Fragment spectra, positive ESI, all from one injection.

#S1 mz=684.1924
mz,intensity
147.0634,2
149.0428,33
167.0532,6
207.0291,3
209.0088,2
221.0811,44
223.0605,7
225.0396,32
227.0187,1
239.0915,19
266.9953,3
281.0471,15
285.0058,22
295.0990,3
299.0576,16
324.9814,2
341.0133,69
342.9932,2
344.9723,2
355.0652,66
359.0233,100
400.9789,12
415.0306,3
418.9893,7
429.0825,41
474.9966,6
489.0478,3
Likely siloxane background ion. Confidence 0.95. Retention time: 3681 s.

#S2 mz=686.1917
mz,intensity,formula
207.0470,2,
221.1135,2,
222.9851,1,
267.0870,1,
281.1575,2,
282.8893,1,
340.9939,12,
342.0378,5,
342.9952,12,
355.1270,13,C16H21NO8+•
356.0338,6,
357.0902,13,
429.1033,46,C18H21O12+
430.0840,38,C13H20NO15+
431.1092,100,
431.7917,2,
446.1410,1,
447.1918,3,
490.9578,2,
653.1763,1,
668.8971,1,
Tentative composition C29H36NO18+. This scan alone may not settle the call. Confidence 0.79. Retention time: 3682 s.

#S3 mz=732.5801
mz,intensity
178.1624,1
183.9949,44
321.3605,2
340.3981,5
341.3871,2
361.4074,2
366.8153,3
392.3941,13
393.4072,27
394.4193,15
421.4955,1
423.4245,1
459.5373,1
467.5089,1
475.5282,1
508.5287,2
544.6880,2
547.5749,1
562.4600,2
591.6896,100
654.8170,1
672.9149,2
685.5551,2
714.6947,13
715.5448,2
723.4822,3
Tentative composition C41H81NO7P+. What was isolated is the M+2 isotope of that ion. Retention time: 3701 s.

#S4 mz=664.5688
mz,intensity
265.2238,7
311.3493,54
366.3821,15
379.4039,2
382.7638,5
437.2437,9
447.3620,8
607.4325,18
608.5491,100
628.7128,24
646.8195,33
Tentative composition C41H76NO5+. What was isolated is the M+2 isotope of that ion. Retention time: 3714 s.

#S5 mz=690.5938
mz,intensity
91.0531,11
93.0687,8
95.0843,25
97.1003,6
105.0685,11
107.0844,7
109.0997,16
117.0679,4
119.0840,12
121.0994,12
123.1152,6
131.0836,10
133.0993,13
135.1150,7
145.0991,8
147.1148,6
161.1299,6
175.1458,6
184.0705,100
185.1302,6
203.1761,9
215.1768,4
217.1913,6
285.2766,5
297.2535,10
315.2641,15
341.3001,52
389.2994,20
Likely inorganic or metal-containing ion. This scan alone may not settle the call. Confidence 0.78. Retention time: 3801 s.

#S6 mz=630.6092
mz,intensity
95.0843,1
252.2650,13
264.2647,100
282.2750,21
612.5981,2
Likely inorganic or metal-containing ion. This scan alone may not settle the call. Confidence 0.78. Retention time: 3825 s.

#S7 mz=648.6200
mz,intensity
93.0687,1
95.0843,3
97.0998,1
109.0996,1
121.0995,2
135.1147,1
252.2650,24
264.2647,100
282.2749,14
Likely inorganic or metal-containing ion. This scan alone may not settle the call. Confidence 0.78. Retention time: 3890 s.

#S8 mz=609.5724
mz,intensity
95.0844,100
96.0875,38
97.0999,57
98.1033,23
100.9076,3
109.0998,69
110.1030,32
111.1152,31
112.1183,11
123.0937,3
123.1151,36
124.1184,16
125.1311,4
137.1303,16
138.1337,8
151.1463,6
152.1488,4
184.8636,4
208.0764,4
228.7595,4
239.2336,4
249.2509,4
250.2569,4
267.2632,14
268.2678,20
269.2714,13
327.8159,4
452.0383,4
Tentative composition C39H75O4+. What was isolated is the M+2 isotope of that ion. Retention time: 3918 s.

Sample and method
Source: Homo sapiens
Instrument: LTQ Orbitrap Velos
Preparation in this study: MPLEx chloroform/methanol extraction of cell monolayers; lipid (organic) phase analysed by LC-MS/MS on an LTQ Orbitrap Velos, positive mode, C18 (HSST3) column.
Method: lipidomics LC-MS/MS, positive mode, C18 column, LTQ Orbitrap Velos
Treatment: pandemic H1N1 influenza virus (Cal04)
Time: 24 h
Extract: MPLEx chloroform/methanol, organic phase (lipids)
Material: cultured lung cells, lipid extract
Strain: Calu-3
Project: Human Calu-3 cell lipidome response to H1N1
